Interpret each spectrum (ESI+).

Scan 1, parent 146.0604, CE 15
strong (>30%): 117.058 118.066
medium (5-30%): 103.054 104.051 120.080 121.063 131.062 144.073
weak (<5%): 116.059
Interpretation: Losses from the precursor: CO to 118.066. Low-mass fragments fit 118.066 C8H8N+. Elutes at 197 s.

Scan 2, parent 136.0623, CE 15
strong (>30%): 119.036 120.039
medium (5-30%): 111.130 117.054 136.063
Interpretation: Composition C3H11N3OP+; not identified further. Possibly formed in the source. Elutes at 222 s.

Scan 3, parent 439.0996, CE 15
strong (>30%): 172.087 198.066 243.087 334.093 341.126 359.134 396.095 421.090 439.100
medium (5-30%): 159.093 197.093 199.069 210.102 323.113
Interpretation: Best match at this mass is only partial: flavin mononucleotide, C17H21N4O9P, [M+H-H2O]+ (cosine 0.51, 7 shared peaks). Tentative formulas, best first: C17H20N4O8P+ 0.70. Under C17H20N4O8P+: assigned ions: 421.090 C17H18N4O7P+, 396.095 C16H19N3O7P+, 341.126 C17H17N4O4+, 198.066 C11H8N3O+, 197.093 C9H13N2O3+, 172.087 C10H10N3+. Losses from the precursor: H3PO4 to 341.126. Elutes at 224 s.

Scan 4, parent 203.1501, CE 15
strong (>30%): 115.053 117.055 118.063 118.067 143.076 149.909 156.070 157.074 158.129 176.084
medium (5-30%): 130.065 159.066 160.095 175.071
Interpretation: Losses from the precursor: CH3NO to 158.129. Elutes at 224 s.

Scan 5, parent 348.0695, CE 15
strong (>30%): 136.062 [C5H6N5+]
medium (5-30%): 119.036 [C5H3N4+] 137.065
weak (<5%): 130.052 204.834
Interpretation: [M+H]+ of C10H14N5O7P; probably adenosine 5'-monophosphate, Nc1ncnc2c1ncn2C1OC(COP(=O)(O)O)C(O)C1O or a near isomer. Confidence 0.84. Elutes at 241 s.
Structure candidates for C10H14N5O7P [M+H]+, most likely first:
- adenosine 5'-monophosphate, Nc1ncnc2c1ncn2C1OC(COP(=O)(O)O)C(O)C1O (29%)
- 3'-AMP, Nc1ncnc2c1ncn2C1OC(CO)C(OP(=O)(O)O)C1O (5%)
- 2'-Adenylic acid, Nc1ncnc2c1ncn2C1OC(CO)C(O)C1OP(=O)(O)O (4%)
- not listed (62%)

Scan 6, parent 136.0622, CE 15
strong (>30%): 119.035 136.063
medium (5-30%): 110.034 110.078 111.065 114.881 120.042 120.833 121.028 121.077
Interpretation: Composition C3H11N3OP+; not identified further. Possibly formed in the source. Elutes at 253 s.

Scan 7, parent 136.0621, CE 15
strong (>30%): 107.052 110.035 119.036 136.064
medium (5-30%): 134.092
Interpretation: Composition C3H11N3OP+; not identified further. Possibly formed in the source. Elutes at 272 s.

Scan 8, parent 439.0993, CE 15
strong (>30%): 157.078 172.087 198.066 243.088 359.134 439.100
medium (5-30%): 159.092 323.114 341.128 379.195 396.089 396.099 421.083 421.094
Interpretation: Likely formula C17H19N4O8P ([M+H]+, ion C17H20N4O8P+). Elutes at 275 s.

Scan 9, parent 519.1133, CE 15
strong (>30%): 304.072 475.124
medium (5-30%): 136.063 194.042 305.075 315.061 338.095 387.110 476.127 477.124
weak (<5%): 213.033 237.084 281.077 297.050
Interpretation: Likely iron adduct ion: FeC18H29N3O11+. Confidence 0.73. Elutes at 276 s.

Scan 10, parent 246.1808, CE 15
strong (>30%): 117.104 [C5H13N2O+] 246.182 [precursor]
medium (5-30%): 100.075 107.061 [C6H7N2+] 130.045 142.085 144.055 149.909 150.912 167.915 183.150 [C10H19N2O+] 190.936 208.940 229.157
Interpretation: Tentative composition C11H24N3O3+. Another ion of the same compound would help confirm this. Confidence 0.52. Elutes at 286 s.

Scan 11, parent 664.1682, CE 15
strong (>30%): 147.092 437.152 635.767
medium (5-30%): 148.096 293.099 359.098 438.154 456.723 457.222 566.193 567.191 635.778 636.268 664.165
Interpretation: Low-mass fragments fit 147.092 C9H11N2+. The spectrum may be mixed. Elutes at 289 s.

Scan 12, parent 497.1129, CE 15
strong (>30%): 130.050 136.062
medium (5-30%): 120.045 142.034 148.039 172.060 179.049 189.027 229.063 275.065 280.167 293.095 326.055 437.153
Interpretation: Low-mass fragments fit 130.050 C5H8NO3+. The spectrum may be mixed. Elutes at 296 s.

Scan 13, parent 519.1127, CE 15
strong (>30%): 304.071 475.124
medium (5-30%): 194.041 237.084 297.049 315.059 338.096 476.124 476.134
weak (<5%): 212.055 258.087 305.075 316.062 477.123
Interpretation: Likely iron adduct ion: FeC18H29N3O11+. Confidence 0.73. Elutes at 310 s.

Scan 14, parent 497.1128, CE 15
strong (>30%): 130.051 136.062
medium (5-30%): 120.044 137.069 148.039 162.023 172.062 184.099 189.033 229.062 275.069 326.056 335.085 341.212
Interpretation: Low-mass fragments fit 130.051 C5H8NO3+. The spectrum may be mixed. Elutes at 315 s.

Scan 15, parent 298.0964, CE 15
strong (>30%): 136.062 [C5H6N5+]
medium (5-30%): 102.092 [C5H12NO+] 119.034 119.038 147.116 173.869
weak (<5%): 129.881 134.096 [C9H12N+] 140.043 173.059 180.857 198.001 207.094 228.045
Interpretation: Tentatively 5'-methylthioadenosine, CSCC1OC(n2cnc3c(N)ncnc32)C(O)C1O (C11H15N5O3S, [M+H]+). A better scan would help confirm this. Confidence 0.68. Elutes at 327 s.
Structure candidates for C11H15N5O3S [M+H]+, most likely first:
- 5'-methylthioadenosine, CSCC1OC(n2cnc3c(N)ncnc32)C(O)C1O (68%)
- not listed (32%)

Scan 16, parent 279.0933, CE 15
strong (>30%): 201.046 [C12H10OP+] 279.092 [precursor]
medium (5-30%): 129.072 171.035 202.049
weak (<5%): 128.060 154.075 173.054 174.057 177.093 184.155 210.059 214.037 221.022
Interpretation: Tentatively Triphenylphosphine oxide, O=P(c1ccccc1)(c1ccccc1)c1ccccc1 (C18H15OP, [M+H]+). Likely class: Benzene and substituted derivatives. A better scan would help confirm this. Confidence 0.70. Elutes at 336 s.
Structure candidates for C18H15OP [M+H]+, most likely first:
- Triphenylphosphine oxide, O=P(c1ccccc1)(c1ccccc1)c1ccccc1 (70%)
- not listed (30%)

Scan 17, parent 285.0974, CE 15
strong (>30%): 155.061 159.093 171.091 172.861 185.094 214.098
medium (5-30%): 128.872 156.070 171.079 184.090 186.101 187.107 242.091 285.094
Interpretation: Tentative formulas, best first: C14H13N4O3+ 0.26. Low-mass fragments fit 171.091 C11H11N2+, 159.093 C10H11N2+. Elutes at 360 s.

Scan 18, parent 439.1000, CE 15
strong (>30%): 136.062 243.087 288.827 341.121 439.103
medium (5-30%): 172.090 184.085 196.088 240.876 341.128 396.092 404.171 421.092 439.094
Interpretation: Composition C17H20N4O8P+; not identified further. A better scan would help confirm this. The spectrum may be mixed. Elutes at 362 s.

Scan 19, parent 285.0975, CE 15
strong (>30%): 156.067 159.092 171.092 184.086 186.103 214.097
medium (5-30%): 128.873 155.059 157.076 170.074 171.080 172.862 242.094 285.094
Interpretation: Losses from the precursor: HNCO to 242.094. Low-mass fragments fit 171.092 C11H11N2+, 159.092 C10H11N2+, 157.076 C10H9N2+. Elutes at 377 s.

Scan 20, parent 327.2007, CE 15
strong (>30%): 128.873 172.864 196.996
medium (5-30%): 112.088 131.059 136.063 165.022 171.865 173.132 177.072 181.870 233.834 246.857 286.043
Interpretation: Unassigned. The spectrum may be mixed. Elutes at 381 s.

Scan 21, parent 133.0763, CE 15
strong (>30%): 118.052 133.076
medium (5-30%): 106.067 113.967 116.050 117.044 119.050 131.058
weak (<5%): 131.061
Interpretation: Tentative composition C8H9N2+. The call may need more than this one scan. Elutes at 386 s.

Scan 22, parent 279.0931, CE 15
strong (>30%): 201.046 [C12H10OP+] 279.091 [precursor]
medium (5-30%): 105.071 114.954 172.867 173.051 183.035 184.084 202.049 235.048
weak (<5%): 133.018 195.111 217.036 226.092
Interpretation: Tentatively Triphenylphosphine oxide, O=P(c1ccccc1)(c1ccccc1)c1ccccc1 (C18H15OP, [M+H]+). Likely class: Benzene and substituted derivatives. Confidence 0.58. Elutes at 386 s.
Structure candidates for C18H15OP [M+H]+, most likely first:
- Triphenylphosphine oxide, O=P(c1ccccc1)(c1ccccc1)c1ccccc1 (58%)
- not listed (42%)

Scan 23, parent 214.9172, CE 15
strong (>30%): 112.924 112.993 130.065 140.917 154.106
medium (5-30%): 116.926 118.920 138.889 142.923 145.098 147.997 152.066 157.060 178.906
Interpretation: No confident match or formula. Elutes at 389 s.

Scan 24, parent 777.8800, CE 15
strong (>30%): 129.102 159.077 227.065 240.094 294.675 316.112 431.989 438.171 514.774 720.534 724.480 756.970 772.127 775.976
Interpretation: Low-mass fragments fit 159.077 C6H11N2O3+. The spectrum may be mixed. Elutes at 397 s.

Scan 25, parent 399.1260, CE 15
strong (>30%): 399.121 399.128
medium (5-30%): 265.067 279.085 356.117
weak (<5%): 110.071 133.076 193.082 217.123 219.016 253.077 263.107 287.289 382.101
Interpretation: Losses from the precursor: NH3 to 382.101. Low-mass fragments fit 133.076 C8H9N2+, 110.071 C5H8N3+. Elutes at 398 s.

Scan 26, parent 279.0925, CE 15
strong (>30%): 201.047 [C12H10OP+] 279.093 [precursor]
medium (5-30%): 123.000 [C6H4OP+] 147.093 171.036 173.052 202.051
weak (<5%): 120.084 123.078 123.119 136.064 175.149 183.037 198.927
Interpretation: Tentatively Triphenylphosphine oxide, O=P(c1ccccc1)(c1ccccc1)c1ccccc1 (C18H15OP, [M+H]+). Likely class: Benzene and substituted derivatives. A better scan would help confirm this. Confidence 0.54. Elutes at 404 s.
Structure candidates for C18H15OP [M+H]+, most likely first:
- Triphenylphosphine oxide, O=P(c1ccccc1)(c1ccccc1)c1ccccc1 (54%)
- not listed (46%)

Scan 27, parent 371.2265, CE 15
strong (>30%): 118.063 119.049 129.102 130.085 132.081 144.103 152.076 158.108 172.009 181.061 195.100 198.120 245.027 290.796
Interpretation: Low-mass fragments fit 132.081 C9H10N+. Elutes at 408 s.

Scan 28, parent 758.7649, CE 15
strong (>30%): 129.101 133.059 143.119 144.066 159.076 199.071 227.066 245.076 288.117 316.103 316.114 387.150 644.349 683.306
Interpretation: Low-mass fragments fit 159.076 C6H11N2O3+, 144.066 C6H10NO3+. The spectrum may be mixed. Elutes at 424 s.

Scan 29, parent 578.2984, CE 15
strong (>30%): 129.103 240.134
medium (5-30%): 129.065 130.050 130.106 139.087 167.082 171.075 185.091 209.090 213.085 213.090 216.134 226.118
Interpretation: Low-mass fragments fit 167.082 C8H11N2O2+, 130.050 C5H8NO3+, 129.103 C6H13N2O+. The spectrum may be mixed. Elutes at 461 s.

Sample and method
Mass spectrometer: Waters SYNAPT G2-S
